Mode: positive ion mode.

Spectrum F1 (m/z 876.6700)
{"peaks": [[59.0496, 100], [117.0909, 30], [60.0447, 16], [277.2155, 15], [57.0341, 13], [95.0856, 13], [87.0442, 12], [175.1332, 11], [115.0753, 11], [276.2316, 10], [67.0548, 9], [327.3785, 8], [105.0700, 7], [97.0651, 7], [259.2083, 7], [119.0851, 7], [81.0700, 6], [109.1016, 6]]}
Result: Small ions: 119.0851 C9H11+, 109.1016 C8H13+, 105.0700 C8H9+, 95.0856 C7H11+, 87.0442 C4H7O2+, 81.0700 C6H9+, 67.0548 C5H7+, 60.0447 C2H6NO+, 59.0496 C3H7O+, 57.0341 C3H5O+. RT = 6.3 min

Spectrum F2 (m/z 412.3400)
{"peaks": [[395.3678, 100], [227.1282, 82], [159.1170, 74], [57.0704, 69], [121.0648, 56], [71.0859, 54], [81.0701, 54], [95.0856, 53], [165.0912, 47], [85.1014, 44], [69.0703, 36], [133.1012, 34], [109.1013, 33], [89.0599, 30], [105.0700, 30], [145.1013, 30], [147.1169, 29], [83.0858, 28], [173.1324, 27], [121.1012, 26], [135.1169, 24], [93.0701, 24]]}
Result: Likely formula C24H42O4 ([M+NH4]+, ion C24H46NO4+). RT = 5.1 min.
Assigned peaks: 227.1282 = C12H19O4+ | 173.1324 = C13H17+ | 165.0912 = C10H13O2+ | 159.1170 = C12H15+ | 147.1169 = C11H15+ | 145.1013 = C11H13+ | 135.1169 = C10H15+ | 133.1012 = C10H13+ | 121.0648 = C8H9O+ | 109.1013 = C8H13+ | 105.0700 = C8H9+ | 95.0856 = C7H11+ | 93.0701 = C7H9+ | 85.1014 = C6H13+ | 83.0858 = C6H11+ | 81.0701 = C6H9+ | 71.0859 = C5H11+ | 69.0703 = C5H9+ | 57.0704 = C4H9+
Ranked candidates for C24H42O4 [M+NH4]+: 2-[2-(2-dodecoxyethoxy)ethoxy]ethoxybenzene, CCCCCCCCCCCCOCCOCCOCCOc1ccccc1 (16%) | none of these (84%)

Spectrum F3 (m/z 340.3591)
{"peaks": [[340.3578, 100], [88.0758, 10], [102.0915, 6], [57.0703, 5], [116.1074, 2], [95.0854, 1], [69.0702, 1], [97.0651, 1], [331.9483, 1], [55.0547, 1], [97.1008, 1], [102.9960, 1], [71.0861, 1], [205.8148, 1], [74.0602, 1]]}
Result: [M+H]+ of C22H45NO; a weak lead is Docosanamide, CCCCCCCCCCCCCCCCCCCCCC(N)=O or something close to it. Class: Fatty Acyls. RT = 6.1 min.
Assigned peaks: 340.3578 = precursor | 116.1074 = C6H14NO+ | 102.0915 = C5H12NO+ | 97.1008 = C7H13+ | 97.0651 = C6H9O+ | 95.0854 = C7H11+ | 88.0758 = C4H10NO+ | 74.0602 = C3H8NO+ | 71.0861 = C5H11+ | 69.0702 = C5H9+ | 57.0703 = C4H9+ | 55.0547 = C4H7+
Ranked candidates for C22H45NO [M+H]+: Docosanamide, CCCCCCCCCCCCCCCCCCCCCC(N)=O (63%) | none of these (37%)

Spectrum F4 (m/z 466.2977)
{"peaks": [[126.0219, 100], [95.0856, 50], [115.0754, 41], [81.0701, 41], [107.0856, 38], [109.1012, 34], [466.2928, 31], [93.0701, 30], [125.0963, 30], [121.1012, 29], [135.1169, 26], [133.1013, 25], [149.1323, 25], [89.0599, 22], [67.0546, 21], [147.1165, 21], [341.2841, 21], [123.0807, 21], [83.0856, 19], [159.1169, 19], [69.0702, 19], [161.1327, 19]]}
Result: Ion formula probably C26H44NO4S+. A better scan would help confirm this. RT = 4.0 min.
Assigned peaks: 341.2841 = C24H37O+ | 161.1327 = C12H17+ | 159.1169 = C12H15+ | 149.1323 = C11H17+ | 147.1165 = C11H15+ | 135.1169 = C10H15+ | 133.1013 = C10H13+ | 126.0219 = C2H8NO3S+ | 125.0963 = C8H13O+ | 123.0807 = C8H11O+ | 115.0754 = C6H11O2+ | 109.1012 = C8H13+ | 107.0856 = C8H11+ | 95.0856 = C7H11+ | 93.0701 = C7H9+ | 83.0856 = C6H11+ | 81.0701 = C6H9+ | 69.0702 = C5H9+ | 67.0546 = C5H7+

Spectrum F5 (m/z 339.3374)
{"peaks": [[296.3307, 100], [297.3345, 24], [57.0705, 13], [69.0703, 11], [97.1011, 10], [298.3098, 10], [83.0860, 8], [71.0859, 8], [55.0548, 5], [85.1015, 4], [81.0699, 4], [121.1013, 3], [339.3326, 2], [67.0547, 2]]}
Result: [M+H]+ of C21H42N2O; a weak lead is [(Z)-icos-11-enyl]urea, CCCCCCCCC=CCCCCCCCCCCNC(N)=O or something close to it. RT = 5.5 min.
Assigned peaks: 298.3098 = C19H40NO+ (loss of C2H3N) | 296.3307 = C20H42N+ (loss of HNCO) | 97.1011 = C7H13+ | 85.1015 = C6H13+ | 83.0860 = C6H11+ | 81.0699 = C6H9+ | 71.0859 = C5H11+ | 69.0703 = C5H9+ | 57.0705 = C4H9+ | 55.0548 = C4H7+
Ranked candidates for C21H42N2O [M+H]+: [(Z)-icos-11-enyl]urea, CCCCCCCCC=CCCCCCCCCCCNC(N)=O (51%) | none of these (49%)

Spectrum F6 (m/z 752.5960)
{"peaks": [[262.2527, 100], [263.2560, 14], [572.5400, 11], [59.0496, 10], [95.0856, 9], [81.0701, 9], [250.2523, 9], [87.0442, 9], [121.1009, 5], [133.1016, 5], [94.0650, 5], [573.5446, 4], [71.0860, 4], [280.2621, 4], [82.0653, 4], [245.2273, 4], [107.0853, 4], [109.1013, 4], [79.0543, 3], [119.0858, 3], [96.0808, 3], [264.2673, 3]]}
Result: Small ions: 95.0856 C7H11+, 87.0442 C4H7O2+, 81.0701 C6H9+, 59.0496 C3H7O+. Tentative formulas, best first: C51H78NO3+ (score 0.13, explains 93%). RT = 6.7 min

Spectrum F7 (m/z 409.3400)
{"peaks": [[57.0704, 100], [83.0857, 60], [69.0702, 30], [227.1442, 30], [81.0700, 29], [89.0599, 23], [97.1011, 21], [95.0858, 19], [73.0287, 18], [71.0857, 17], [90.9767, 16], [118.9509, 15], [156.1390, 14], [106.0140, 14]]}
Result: Small ions: 156.1390 C9H18NO+, 97.1011 C7H13+, 95.0858 C7H11+, 89.0599 C4H9O2+, 83.0857 C6H11+, 81.0700 C6H9+, 73.0287 C3H5O2+, 71.0857 C5H11+, 69.0702 C5H9+, 57.0704 C4H9+. Tentative formulas, best first: C24H45N2O3+ (score 0.24, explains 76%). RT = 6.6 min

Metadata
Sample origin: Homo sapiens
Instrument: Q Exactive
Material: feces
Time: day 2
Method: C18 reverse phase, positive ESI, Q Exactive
Extract: ethanol-water (9:1)
Tags: SEED, untargeted metabolomics, fecal
MassIVE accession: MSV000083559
